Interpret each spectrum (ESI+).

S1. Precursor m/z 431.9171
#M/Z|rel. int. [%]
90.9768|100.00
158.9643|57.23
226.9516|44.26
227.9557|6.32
Reads as inorganic or metal-containing ion. (p = 0.80). RT 4.6 min.

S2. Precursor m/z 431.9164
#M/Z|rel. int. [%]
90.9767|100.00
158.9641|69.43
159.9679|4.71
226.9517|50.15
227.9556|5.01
Reads as inorganic or metal-containing ion. (p = 0.80). RT 5.5 min.

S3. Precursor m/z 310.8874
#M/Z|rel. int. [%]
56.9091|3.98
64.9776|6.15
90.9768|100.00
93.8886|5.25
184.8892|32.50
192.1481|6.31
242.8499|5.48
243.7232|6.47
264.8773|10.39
Reads as inorganic or metal-containing ion. (p = 0.80). RT 5.9 min.

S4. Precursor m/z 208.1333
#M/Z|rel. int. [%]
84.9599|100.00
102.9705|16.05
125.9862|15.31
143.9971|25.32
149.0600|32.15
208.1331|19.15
Ion formula probably C12H18NO2+. Much of the strong signal is not assigned to this ion. RT 9.7 min.

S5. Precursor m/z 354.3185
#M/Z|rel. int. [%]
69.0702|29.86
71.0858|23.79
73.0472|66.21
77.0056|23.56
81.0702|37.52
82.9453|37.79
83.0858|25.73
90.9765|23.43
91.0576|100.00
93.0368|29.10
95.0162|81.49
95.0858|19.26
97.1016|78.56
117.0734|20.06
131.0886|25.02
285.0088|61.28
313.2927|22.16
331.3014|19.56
No confident match or formula. RT 10.6 min.

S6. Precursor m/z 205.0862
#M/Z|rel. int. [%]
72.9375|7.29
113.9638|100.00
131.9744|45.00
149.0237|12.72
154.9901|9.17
Ion formula C12H13O3+; adduct and structure open. This scan alone may not settle the call. Much of the strong signal is not assigned to this ion. RT 10.6 min.

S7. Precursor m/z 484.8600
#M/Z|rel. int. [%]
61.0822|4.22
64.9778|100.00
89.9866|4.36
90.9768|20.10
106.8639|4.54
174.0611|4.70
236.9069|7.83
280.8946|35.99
Reads as inorganic or metal-containing ion. (p = 0.80). RT 13.9 min.

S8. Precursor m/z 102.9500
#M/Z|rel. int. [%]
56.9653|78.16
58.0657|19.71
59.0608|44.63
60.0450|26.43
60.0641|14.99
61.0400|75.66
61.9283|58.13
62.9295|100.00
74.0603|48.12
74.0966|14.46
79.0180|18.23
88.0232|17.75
Reads as inorganic or metal-containing ion. (p = 0.80). RT 14.0 min.

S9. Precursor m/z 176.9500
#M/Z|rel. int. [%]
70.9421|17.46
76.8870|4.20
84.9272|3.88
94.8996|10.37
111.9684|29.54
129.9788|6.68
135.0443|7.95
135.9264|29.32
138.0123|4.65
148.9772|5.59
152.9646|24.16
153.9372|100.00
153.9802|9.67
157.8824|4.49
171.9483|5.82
Reads as inorganic or metal-containing ion. (p = 0.80). RT 14.1 min.

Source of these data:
Instrument: Q Exactive
This injection: run type: blank
Study: ONR Primary - Rat - fecal
Keywords: ONR, Stool, metabolomics, sleep, GNPS
Repository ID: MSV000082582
